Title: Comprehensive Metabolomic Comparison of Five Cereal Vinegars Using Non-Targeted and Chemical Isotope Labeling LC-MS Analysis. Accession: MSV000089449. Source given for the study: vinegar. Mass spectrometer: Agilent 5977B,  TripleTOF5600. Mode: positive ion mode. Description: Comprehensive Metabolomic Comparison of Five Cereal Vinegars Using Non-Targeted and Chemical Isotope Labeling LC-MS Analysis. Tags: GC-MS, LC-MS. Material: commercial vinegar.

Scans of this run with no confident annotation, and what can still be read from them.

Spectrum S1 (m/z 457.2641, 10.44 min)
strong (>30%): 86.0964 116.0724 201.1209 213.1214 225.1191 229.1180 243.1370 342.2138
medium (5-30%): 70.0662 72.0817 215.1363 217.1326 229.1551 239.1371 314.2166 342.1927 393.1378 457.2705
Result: By mass alone: 86.0964 C5H12N+, 72.0817 C4H10N+, 70.0662 C4H8N+. Often a marker: 86.0964 (leucine or isoleucine immonium), 70.0662 (proline immonium); isomers are possible. Formula: undetermined. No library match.

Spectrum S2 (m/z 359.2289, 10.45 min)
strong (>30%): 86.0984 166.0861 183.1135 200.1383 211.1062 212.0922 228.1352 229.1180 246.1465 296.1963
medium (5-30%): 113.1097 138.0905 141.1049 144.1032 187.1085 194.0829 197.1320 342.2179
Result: Ion formula C16H31N4O5+; adduct and structure open.
Annotated peaks: m/z 144.1032 C7H14NO2+; m/z 166.0861 C9H12NO2+; m/z 183.1135 C9H15N2O2+; m/z 187.1085 C8H15N2O3+; m/z 194.0829 C10H12NO3+; m/z 212.0922 C10H14NO4+; m/z 228.1352 C10H18N3O3+; m/z 229.1180 C10H17N2O4+; m/z 246.1465 C10H20N3O4+; m/z 296.1963 C15H26N3O3+ (CH5NO2 lost)

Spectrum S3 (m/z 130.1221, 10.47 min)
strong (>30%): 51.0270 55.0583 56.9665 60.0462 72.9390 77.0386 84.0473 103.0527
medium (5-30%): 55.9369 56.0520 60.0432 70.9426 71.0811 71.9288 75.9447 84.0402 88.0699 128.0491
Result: Ion formula probably C7H16NO+. Some main peaks are unassigned, so the spectrum may be mixed.

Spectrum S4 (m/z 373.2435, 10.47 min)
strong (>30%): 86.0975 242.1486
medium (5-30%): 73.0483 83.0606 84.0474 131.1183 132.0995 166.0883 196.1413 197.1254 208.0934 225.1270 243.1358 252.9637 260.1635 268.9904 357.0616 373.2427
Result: C17H33N4O5+; most likely C17H32N4O5 as [M+H]+. No structure assigned. A better scan would help confirm this.
Annotated peaks: m/z 83.0606 C4H7N2+; m/z 86.0975 C5H12N+; m/z 131.1183 C6H15N2O+; m/z 197.1254 C5H17N4O4+; m/z 208.0934 C6H14N3O5+; m/z 243.1358 C11H19N2O4+; m/z 373.2427 C17H33N4O5+ precursor
Ranked candidates for C17H32N4O5 [M+H]+: Ile-Gln-Ile, CCC(C)C(N)C(=O)NC(CCC(N)=O)C(=O)NC(C(=O)O)C(C)CC, p=9%; Ile-Gln-Leu, CCC(C)C(N)C(=O)NC(CCC(N)=O)C(=O)NC(CC(C)C)C(=O)O, p=8%; Leu-Gln-Leu, CC(C)CC(N)C(=O)NC(CCC(N)=O)C(=O)NC(CC(C)C)C(=O)O, p=8%; Leu-Gln-Ile, CCC(C)C(NC(=O)C(CCC(N)=O)NC(=O)C(N)CC(C)C)C(=O)O, p=7%; Gln-Ile-Ile, CCC(C)C(NC(=O)C(NC(=O)C(N)CCC(N)=O)C(C)CC)C(=O)O, p=5%; other, p=63%

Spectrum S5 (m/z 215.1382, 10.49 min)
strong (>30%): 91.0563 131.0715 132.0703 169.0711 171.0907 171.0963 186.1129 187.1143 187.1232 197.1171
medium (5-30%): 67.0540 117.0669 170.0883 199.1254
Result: By mass alone: 67.0540 C5H7+. Formula: undetermined. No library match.

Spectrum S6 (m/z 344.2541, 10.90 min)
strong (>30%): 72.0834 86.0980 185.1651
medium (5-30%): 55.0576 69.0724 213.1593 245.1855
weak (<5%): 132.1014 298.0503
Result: Ion formula probably C17H34N3O4+. A better scan would help confirm this. Some main peaks are unassigned, so the spectrum may be mixed.

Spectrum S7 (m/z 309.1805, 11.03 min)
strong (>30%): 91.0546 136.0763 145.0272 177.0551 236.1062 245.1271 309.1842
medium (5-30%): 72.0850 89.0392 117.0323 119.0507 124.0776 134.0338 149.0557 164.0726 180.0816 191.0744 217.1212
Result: C16H25N2O4+; most likely C16H24N2O4 as [M+H]+. No structure assigned. A better scan would help confirm this.
Annotated peaks: m/z 89.0392 C7H5+; m/z 91.0546 C7H7+; m/z 136.0763 C8H10NO+; m/z 149.0557 C4H9N2O4+; m/z 177.0551 C10H9O3+; m/z 180.0816 C13H10N+; m/z 191.0744 C14H9N+•; m/z 236.1062 C13H16O4+•; m/z 309.1842 C16H25N2O4+ precursor

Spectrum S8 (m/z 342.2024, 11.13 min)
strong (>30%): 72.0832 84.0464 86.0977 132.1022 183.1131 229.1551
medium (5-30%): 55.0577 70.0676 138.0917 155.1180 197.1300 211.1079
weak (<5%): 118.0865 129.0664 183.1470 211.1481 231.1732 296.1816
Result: C16H28N3O5+; most likely C16H27N3O5 as [M+H]+. No structure assigned. Likely class: Carboxylic acids and derivatives.
Annotated peaks: m/z 86.0977 C5H12N+; m/z 118.0865 C5H12NO2+; m/z 132.1022 C6H14NO2+; m/z 138.0917 C8H12NO+; m/z 155.1180 C8H15N2O+; m/z 183.1131 C9H15N2O2+; m/z 197.1300 C10H17N2O2+; m/z 211.1079 C10H15N2O3+; m/z 229.1551 C11H21N2O3+
Ranked candidates for C16H27N3O5 [M+H]+: CC(C)CC(NC(=O)C(NC(=O)C1CCC(=O)N1)C(C)C)C(=O)O (in silico), p=9%; CCC(C)C(NC(=O)C(NC(=O)C1CCC(=O)N1)C(C)C)C(=O)O (in silico), p=4%; other, p=87%
